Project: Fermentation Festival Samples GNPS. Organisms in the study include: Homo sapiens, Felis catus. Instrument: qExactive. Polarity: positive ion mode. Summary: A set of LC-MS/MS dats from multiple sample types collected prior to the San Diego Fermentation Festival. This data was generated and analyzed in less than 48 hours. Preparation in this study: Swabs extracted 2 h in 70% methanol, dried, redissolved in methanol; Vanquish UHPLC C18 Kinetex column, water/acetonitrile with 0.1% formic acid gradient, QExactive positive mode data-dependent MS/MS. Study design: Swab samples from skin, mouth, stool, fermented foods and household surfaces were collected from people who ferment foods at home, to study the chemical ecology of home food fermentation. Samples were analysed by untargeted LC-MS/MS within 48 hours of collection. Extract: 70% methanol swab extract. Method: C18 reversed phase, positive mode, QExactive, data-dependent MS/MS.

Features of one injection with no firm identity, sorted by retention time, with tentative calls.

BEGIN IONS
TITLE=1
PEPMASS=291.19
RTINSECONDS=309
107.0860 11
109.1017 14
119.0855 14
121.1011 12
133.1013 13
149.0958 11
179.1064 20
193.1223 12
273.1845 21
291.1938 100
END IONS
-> Fragments with one fitting formula: 133.1013 C10H13+, 119.0855 C9H11+, 109.1017 C8H13+, 107.0860 C8H11+.

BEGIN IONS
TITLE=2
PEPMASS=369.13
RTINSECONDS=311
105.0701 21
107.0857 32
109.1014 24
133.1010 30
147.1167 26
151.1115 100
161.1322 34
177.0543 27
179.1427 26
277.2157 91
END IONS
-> Fragments with one fitting formula: 161.1322 C12H17+, 151.1115 C10H15O+, 147.1167 C11H15+, 133.1010 C10H13+, 109.1014 C8H13+, 107.0857 C8H11+, 105.0701 C8H9+.

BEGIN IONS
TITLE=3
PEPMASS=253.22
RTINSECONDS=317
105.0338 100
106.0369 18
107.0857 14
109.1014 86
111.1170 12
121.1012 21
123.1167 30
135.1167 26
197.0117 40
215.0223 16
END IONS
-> No confident match or formula.

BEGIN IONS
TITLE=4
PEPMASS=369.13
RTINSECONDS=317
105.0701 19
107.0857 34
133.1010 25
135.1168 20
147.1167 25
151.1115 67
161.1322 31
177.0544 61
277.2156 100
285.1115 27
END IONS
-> Fragments with one fitting formula: 161.1322 C12H17+, 151.1115 C10H15O+, 147.1167 C11H15+, 135.1168 C10H15+, 133.1010 C10H13+, 107.0857 C8H11+, 105.0701 C8H9+.

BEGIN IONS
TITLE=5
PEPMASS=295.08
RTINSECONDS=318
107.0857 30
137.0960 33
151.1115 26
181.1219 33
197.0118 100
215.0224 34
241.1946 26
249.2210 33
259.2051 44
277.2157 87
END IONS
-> Fragments with one fitting formula: 137.0960 C9H13O+, 107.0857 C8H11+.

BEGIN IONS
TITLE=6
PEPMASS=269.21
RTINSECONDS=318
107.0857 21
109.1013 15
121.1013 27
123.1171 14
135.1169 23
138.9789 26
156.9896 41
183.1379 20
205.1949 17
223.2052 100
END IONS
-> Fragments with one fitting formula: 135.1169 C10H15+, 123.1171 C9H15+, 109.1013 C8H13+, 107.0857 C8H11+.

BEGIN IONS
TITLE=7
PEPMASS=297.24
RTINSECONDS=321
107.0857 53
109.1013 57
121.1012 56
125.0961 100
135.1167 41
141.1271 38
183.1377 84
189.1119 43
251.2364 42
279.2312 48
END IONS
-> Unknown.

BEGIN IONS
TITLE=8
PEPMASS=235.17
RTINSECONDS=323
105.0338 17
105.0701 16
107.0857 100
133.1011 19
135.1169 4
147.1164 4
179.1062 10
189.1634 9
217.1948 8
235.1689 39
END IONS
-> Fragments with one fitting formula: 133.1011 C10H13+, 107.0857 C8H11+, 105.0701 C8H9+.

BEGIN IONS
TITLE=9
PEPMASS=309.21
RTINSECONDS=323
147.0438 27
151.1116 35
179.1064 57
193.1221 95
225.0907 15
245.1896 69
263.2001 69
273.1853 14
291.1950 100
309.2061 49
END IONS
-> Not annotated.

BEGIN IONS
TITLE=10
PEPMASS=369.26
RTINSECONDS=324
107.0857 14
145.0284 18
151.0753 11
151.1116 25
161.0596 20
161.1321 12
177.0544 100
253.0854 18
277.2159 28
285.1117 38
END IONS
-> Fragments with one fitting formula: 161.1321 C12H17+, 151.1116 C10H15O+, 107.0857 C8H11+.

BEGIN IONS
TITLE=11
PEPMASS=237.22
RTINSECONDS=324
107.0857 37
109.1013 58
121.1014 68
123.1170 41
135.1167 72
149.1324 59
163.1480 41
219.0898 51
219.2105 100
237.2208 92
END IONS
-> Fragments with one fitting formula: 163.1480 C12H19+, 149.1324 C11H17+, 135.1167 C10H15+, 123.1170 C9H15+, 109.1013 C8H13+, 107.0857 C8H11+.

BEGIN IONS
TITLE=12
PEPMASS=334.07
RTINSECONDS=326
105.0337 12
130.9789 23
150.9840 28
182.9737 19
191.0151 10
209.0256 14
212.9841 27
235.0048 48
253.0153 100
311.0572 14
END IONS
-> Likely iron adduct ion: FeC13H21NO4Na+.

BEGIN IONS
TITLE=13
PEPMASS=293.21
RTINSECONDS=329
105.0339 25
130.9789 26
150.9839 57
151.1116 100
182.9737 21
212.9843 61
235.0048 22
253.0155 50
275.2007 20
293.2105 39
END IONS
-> Fragments with one fitting formula: 151.1116 C10H15O+.

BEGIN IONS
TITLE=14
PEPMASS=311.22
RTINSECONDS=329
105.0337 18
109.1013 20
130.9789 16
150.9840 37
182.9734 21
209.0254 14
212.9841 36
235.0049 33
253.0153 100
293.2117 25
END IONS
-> Fragments with one fitting formula: 109.1013 C8H13+.

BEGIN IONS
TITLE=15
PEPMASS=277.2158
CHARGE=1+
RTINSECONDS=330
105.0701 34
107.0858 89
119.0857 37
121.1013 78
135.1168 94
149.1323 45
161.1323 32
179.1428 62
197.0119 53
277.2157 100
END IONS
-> Fragments with one fitting formula: 161.1323 C12H17+, 149.1323 C11H17+, 135.1168 C10H15+, 119.0857 C9H11+, 107.0858 C8H11+, 105.0701 C8H9+.

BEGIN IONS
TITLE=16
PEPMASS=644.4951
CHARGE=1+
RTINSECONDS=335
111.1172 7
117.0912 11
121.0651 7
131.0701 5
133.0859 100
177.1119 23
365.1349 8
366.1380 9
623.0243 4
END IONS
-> Fragments with one fitting formula: 133.0859 C6H13O3+, 121.0651 C8H9O+, 117.0912 C6H13O2+, 111.1172 C8H15+. Commonly read as 133.0859 (polyethylene glycol unit), though other structures fit.

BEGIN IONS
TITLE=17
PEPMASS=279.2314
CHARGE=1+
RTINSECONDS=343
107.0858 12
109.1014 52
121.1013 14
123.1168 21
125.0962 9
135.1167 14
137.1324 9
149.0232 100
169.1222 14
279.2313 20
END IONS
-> Fragments with one fitting formula: 169.1222 C10H17O2+, 137.1324 C10H17+, 135.1167 C10H15+, 125.0962 C8H13O+, 123.1168 C9H15+, 109.1014 C8H13+, 107.0858 C8H11+.

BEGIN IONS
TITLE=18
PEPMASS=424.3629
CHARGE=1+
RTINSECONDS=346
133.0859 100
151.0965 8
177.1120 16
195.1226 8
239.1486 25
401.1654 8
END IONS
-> Fragments with one fitting formula: 151.0965 C6H15O4+, 133.0859 C6H13O3+. Commonly read as 133.0859 (polyethylene glycol unit), though other structures fit.

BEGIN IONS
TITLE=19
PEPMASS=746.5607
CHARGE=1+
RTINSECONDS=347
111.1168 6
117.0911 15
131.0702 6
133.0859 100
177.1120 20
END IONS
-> Fragments with one fitting formula: 133.0859 C6H13O3+, 131.0702 C6H11O3+, 117.0911 C6H13O2+, 111.1168 C8H15+. Commonly read as 133.0859 (polyethylene glycol unit), though other structures fit.

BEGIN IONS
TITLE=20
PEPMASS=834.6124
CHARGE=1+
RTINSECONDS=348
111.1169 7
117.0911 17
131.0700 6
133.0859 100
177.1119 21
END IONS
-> Fragments with one fitting formula: 133.0859 C6H13O3+, 131.0700 C6H11O3+, 117.0911 C6H13O2+, 111.1169 C8H15+. Commonly read as 133.0859 (polyethylene glycol unit), though other structures fit.

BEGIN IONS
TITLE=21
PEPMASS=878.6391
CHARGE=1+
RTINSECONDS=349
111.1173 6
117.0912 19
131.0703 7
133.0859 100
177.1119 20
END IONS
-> Fragments with one fitting formula: 133.0859 C6H13O3+, 131.0703 C6H11O3+, 117.0912 C6H13O2+, 111.1173 C8H15+. Commonly read as 133.0859 (polyethylene glycol unit), though other structures fit.

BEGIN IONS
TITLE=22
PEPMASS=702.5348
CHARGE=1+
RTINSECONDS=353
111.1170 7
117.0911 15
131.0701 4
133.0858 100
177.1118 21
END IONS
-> Fragments with one fitting formula: 133.0858 C6H13O3+, 117.0911 C6H13O2+, 111.1170 C8H15+. Commonly read as 133.0858 (polyethylene glycol unit), though other structures fit.

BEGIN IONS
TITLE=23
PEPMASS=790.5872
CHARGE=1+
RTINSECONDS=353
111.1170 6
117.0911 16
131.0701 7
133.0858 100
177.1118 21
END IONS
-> Fragments with one fitting formula: 133.0858 C6H13O3+, 131.0701 C6H11O3+, 117.0911 C6H13O2+, 111.1170 C8H15+. Commonly read as 133.0858 (polyethylene glycol unit), though other structures fit.

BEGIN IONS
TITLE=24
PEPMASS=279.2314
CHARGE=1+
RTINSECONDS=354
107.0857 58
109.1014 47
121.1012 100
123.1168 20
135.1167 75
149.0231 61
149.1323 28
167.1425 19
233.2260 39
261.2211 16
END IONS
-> Fragments with one fitting formula: 149.1323 C11H17+, 135.1167 C10H15+, 123.1168 C9H15+, 109.1014 C8H13+, 107.0857 C8H11+.

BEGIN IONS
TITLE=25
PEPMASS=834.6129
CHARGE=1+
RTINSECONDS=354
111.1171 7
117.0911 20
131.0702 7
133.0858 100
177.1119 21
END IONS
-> Fragments with one fitting formula: 133.0858 C6H13O3+, 131.0702 C6H11O3+, 117.0911 C6H13O2+, 111.1171 C8H15+. Commonly read as 133.0858 (polyethylene glycol unit), though other structures fit.

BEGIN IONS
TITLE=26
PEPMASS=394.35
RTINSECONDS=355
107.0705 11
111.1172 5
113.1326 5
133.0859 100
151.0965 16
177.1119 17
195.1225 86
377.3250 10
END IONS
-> Fragments with one fitting formula: 151.0965 C6H15O4+, 133.0859 C6H13O3+, 107.0705 C4H11O3+. Commonly read as 133.0859 (polyethylene glycol unit), though other structures fit.

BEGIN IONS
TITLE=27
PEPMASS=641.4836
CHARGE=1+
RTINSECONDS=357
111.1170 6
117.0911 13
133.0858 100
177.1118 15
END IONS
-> Fragments with one fitting formula: 133.0858 C6H13O3+, 117.0911 C6H13O2+, 111.1170 C8H15+. Commonly read as 133.0858 (polyethylene glycol unit), though other structures fit.

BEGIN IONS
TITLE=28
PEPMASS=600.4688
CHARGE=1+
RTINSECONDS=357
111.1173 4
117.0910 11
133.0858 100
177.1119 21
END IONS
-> Fragments with one fitting formula: 133.0858 C6H13O3+, 117.0910 C6H13O2+. Commonly read as 133.0858 (polyethylene glycol unit), though other structures fit.

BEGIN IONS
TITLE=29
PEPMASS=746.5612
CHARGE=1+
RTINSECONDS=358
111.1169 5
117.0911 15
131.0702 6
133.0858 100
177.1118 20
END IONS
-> Fragments with one fitting formula: 133.0858 C6H13O3+, 131.0702 C6H11O3+, 117.0911 C6H13O2+. Commonly read as 133.0858 (polyethylene glycol unit), though other structures fit.

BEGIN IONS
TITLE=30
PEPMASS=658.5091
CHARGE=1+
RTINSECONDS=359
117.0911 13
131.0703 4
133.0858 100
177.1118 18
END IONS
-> Fragments with one fitting formula: 133.0858 C6H13O3+, 117.0911 C6H13O2+. Commonly read as 133.0858 (polyethylene glycol unit), though other structures fit.

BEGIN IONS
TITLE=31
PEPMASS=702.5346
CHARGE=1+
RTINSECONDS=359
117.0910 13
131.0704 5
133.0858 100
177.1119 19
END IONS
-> Fragments with one fitting formula: 133.0858 C6H13O3+, 131.0704 C6H11O3+, 117.0910 C6H13O2+. Commonly read as 133.0858 (polyethylene glycol unit), though other structures fit.

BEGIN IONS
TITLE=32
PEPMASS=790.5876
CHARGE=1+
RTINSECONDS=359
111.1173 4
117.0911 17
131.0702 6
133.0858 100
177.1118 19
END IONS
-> Fragments with one fitting formula: 133.0858 C6H13O3+, 131.0702 C6H11O3+, 117.0911 C6H13O2+. Commonly read as 133.0858 (polyethylene glycol unit), though other structures fit.

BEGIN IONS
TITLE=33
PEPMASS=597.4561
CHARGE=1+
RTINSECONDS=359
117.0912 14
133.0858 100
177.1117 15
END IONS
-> Fragments with one fitting formula: 133.0858 C6H13O3+, 117.0912 C6H13O2+. Commonly read as 133.0858 (polyethylene glycol unit), though other structures fit.

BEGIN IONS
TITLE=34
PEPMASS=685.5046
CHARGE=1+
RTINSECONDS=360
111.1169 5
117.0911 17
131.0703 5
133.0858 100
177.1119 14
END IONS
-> Fragments with one fitting formula: 133.0858 C6H13O3+, 131.0703 C6H11O3+, 117.0911 C6H13O2+, 111.1169 C8H15+. Commonly read as 133.0858 (polyethylene glycol unit), though other structures fit.
